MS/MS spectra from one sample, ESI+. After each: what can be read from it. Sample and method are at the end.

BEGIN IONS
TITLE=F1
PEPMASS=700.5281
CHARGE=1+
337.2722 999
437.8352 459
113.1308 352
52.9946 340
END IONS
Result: Ion formula probably C39H75NO7P+. Some main peaks are unassigned, so the spectrum may be mixed.

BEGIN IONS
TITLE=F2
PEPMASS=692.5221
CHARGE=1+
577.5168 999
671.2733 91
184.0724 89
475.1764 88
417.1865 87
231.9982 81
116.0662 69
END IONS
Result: Ion formula probably C37H75NO8P+. Estimated probability 0.84.
Fragment ions: 184.0724 = C5H15NO4P+

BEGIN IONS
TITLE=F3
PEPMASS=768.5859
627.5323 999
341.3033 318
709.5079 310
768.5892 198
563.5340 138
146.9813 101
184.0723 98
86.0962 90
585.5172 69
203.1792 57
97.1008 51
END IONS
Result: Likely the lipid PC O-34:1 (C42H84NO7P, [M+Na]+). This scan alone may not settle the call. Estimated probability 0.72.
Fragment ions: 86.0962 = C5H12N+ | 97.1008 = C7H13+ | 146.9813 = C2H5NaO4P+ | 203.1792 = C15H23+ | 341.3033 = C21H41O3+ | 563.5340 = C35H72NaO3+ | 585.5172 = C37H70NaO3+ | 768.5892 = C42H84NNaO7P+ precursor

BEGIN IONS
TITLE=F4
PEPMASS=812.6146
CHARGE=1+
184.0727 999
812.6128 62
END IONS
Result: Ion C46H87NO8P+, likely [M+H]+ of C46H86NO8P; structure open. Estimated probability 0.89.
Fragment ions: 184.0727 = C5H15NO4P+ | 812.6128 = C46H87NO8P+ precursor

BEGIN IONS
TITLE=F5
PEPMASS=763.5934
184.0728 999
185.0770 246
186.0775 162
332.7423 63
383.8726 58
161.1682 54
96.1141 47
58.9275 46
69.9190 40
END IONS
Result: Ion formula probably C41H84N2O8P+. Estimated probability 0.68.
Fragment ions: 184.0728 = C5H15NO4P+

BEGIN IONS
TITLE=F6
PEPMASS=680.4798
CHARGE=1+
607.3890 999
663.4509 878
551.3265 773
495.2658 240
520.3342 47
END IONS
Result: Likely Tris(2,4-di-tert-butylphenyl)phosphate, CC(C)(C)c1ccc(OP(=O)(Oc2ccc(C(C)(C)C)cc2C(C)(C)C)Oc2ccc(C(C)(C)C)cc2C(C)(C)C)c(C(C)(C)C)c1 (C42H63O4P, [M+NH4]+). Class: Organic phosphoric acids and derivatives. Estimated probability 0.72.
Ranked candidates for C42H63O4P [M+NH4]+: Tris(2,4-di-tert-butylphenyl)phosphate, CC(C)(C)c1ccc(OP(=O)(Oc2ccc(C(C)(C)C)cc2C(C)(C)C)Oc2ccc(C(C)(C)C)cc2C(C)(C)C)c(C(C)(C)C)c1 (0.72) | tris(3,5-ditert-butylphenyl) phosphate, CC(C)(C)c1cc(OP(=O)(Oc2cc(C(C)(C)C)cc(C(C)(C)C)c2)Oc2cc(C(C)(C)C)cc(C(C)(C)C)c2)cc(C(C)(C)C)c1 (0.04) | something else (0.24)
Fragment ions: 495.2658 = C30H40O4P+ | 551.3265 = C34H48O4P+ | 607.3890 = C38H56O4P+ (C4H11N lost) | 663.4509 = C42H64O4P+ (NH3 lost)

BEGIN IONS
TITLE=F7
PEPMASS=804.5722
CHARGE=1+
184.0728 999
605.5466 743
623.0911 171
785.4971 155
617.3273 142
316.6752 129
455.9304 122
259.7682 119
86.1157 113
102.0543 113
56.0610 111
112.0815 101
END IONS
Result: Likely the lipid PS 37:1 (C43H82NO10P, [M+H]+). This scan alone may not settle the call. Estimated probability 0.71.
Fragment ions: 102.0543 = C4H8NO2+ | 184.0728 = C5H15NO4P+ | 605.5466 = C39H73O4+

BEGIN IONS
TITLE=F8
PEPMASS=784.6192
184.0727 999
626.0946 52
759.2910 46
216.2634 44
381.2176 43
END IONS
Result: Ion formula probably C45H87NO7P+. Estimated probability 0.81.
Fragment ions: 184.0727 = C5H15NO4P+ | 381.2176 = C21H34O4P+

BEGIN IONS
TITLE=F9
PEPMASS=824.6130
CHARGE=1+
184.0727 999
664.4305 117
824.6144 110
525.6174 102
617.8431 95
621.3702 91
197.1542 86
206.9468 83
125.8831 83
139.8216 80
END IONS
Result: Ion formula probably C47H87NO8P+. Estimated probability 0.80.
Fragment ions: 184.0727 = C5H15NO4P+ | 824.6144 = C47H87NO8P+ precursor

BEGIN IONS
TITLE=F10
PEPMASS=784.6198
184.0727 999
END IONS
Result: Ion formula probably C45H87NO7P+. Estimated probability 0.80.
Fragment ions: 184.0727 = C5H15NO4P+

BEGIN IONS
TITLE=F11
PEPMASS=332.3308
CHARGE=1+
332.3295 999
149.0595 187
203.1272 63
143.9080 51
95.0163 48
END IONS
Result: Ion formula probably C23H42N+.

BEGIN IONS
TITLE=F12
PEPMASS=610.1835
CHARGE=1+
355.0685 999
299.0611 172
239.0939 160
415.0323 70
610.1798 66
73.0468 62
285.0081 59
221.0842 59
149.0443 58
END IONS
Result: Likely siloxane background ion. Estimated probability 0.95.

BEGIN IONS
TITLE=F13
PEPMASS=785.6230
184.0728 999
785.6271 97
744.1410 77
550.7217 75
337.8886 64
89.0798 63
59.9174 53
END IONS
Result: Ion formula probably C45H87NO7P+.

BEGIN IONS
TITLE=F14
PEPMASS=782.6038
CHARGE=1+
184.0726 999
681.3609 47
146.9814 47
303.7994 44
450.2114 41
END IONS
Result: Ion formula probably C45H85NO7P+.
Fragment ions: 184.0726 = C5H15NO4P+

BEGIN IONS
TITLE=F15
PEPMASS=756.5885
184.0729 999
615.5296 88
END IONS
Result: Ion formula probably C43H83NO7P+.
Fragment ions: 184.0729 = C5H15NO4P+ | 615.5296 = C40H71O4+

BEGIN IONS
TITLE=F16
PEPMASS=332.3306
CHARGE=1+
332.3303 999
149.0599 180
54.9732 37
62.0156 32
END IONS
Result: Ion formula probably C23H42N+.

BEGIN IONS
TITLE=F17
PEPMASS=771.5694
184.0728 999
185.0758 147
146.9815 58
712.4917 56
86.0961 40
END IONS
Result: Ion formula probably C43H81NO8P+.

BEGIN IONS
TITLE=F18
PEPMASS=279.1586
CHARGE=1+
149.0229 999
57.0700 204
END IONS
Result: Tentatively Dibutyl phthalate, CCCCOC(=O)c1ccccc1C(=O)OCCCC or a related isomer (C16H22O4, [M+H]+). Estimated probability 0.55.
Ranked candidates for C16H22O4 [M+H]+: Dibutyl phthalate, CCCCOC(=O)c1ccccc1C(=O)OCCCC (0.55) | Diisobutyl phthalate, CC(C)COC(=O)c1ccccc1C(=O)OCC(C)C (0.11) | something else (0.34)
Fragment ions: 57.0700 = C4H9+ | 149.0229 = C8H5O3+

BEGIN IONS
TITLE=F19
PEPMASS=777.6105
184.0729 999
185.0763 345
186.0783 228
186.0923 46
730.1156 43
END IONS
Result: Tentatively the lipid PC 34:1 (C42H82NO8P, [M+NH4]+). Another ion of the same compound would help confirm this. Estimated probability 0.61.
Fragment ions: 184.0729 = C5H15NO4P+

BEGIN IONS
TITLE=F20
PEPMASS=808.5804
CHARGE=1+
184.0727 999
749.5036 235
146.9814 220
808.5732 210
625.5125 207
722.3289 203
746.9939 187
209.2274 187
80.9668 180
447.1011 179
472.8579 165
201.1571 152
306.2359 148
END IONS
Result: Ion formula probably C44H84NNaO8P+. Estimated probability 0.62.
Fragment ions: 146.9814 = C2H5NaO4P+ | 749.5036 = C41H75NaO8P+ (C3H9N lost) | 808.5732 = C44H84NNaO8P+ precursor

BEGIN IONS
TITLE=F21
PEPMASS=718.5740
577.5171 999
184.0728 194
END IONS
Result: Ion C40H81NO7P+, likely [M+H]+ of C40H80NO7P; structure open. This scan alone may not settle the call. Estimated probability 0.80.
Fragment ions: 184.0728 = C5H15NO4P+ | 577.5171 = C37H69O4+

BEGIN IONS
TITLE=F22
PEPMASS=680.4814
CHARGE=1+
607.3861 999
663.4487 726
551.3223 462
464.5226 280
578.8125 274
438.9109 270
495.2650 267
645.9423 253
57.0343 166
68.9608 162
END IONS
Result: Tentatively Tris(2,4-di-tert-butylphenyl)phosphate, CC(C)(C)c1ccc(OP(=O)(Oc2ccc(C(C)(C)C)cc2C(C)(C)C)Oc2ccc(C(C)(C)C)cc2C(C)(C)C)c(C(C)(C)C)c1 (C42H63O4P, [M+NH4]+). This scan alone may not settle the call. Estimated probability 0.65.
Ranked candidates for C42H63O4P [M+NH4]+: Tris(2,4-di-tert-butylphenyl)phosphate, CC(C)(C)c1ccc(OP(=O)(Oc2ccc(C(C)(C)C)cc2C(C)(C)C)Oc2ccc(C(C)(C)C)cc2C(C)(C)C)c(C(C)(C)C)c1 (0.65) | tris(3,5-ditert-butylphenyl) phosphate, CC(C)(C)c1cc(OP(=O)(Oc2cc(C(C)(C)C)cc(C(C)(C)C)c2)Oc2cc(C(C)(C)C)cc(C(C)(C)C)c2)cc(C(C)(C)C)c1 (0.03) | something else (0.32)
Fragment ions: 57.0343 = C3H5O+ | 495.2650 = C30H40O4P+ | 607.3861 = C38H56O4P+ (C4H11N lost) | 663.4487 = C42H64O4P+ (NH3 lost)

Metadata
Species: Homo sapiens
Mass spectrometer: Thermo Q Exactive Orbitrap
Study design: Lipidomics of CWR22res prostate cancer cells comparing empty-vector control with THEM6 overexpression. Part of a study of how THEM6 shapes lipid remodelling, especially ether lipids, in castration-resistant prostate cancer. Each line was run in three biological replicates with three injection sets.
Material: prostate cancer cells
Genotype: empty vector control
Strain: CWR22res
Extract: butanol-methanol 1:1
Run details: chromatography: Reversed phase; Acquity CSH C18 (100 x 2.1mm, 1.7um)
Study: THEM6-mediated lipid remodelling sustains stress resistance in cancer (Part 3)
Repository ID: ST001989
